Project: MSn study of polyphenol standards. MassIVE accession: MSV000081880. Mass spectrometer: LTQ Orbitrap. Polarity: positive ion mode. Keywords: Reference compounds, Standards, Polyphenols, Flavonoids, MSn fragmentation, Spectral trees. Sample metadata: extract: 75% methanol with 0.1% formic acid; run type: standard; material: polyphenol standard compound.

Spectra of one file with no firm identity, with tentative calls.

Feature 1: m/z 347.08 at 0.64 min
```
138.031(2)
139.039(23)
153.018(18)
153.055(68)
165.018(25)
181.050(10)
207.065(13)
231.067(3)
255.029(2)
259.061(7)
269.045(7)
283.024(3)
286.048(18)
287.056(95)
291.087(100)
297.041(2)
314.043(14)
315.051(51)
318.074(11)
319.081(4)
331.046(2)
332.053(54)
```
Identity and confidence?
Probably not a sample metabolite as such: calcium adduct ion, CaC16H19O6+. Estimated probability 0.82.

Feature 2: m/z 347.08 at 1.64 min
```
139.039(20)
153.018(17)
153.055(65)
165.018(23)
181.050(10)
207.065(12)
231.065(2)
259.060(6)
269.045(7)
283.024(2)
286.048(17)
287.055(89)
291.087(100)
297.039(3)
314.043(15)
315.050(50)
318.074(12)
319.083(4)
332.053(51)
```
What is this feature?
Probably not a sample metabolite as such: calcium adduct ion, CaC16H19O6+. Estimated probability 0.82.

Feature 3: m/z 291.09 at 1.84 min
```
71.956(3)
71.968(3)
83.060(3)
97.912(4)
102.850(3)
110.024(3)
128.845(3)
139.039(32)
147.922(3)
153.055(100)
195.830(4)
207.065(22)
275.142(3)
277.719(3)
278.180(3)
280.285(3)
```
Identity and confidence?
Unknown.
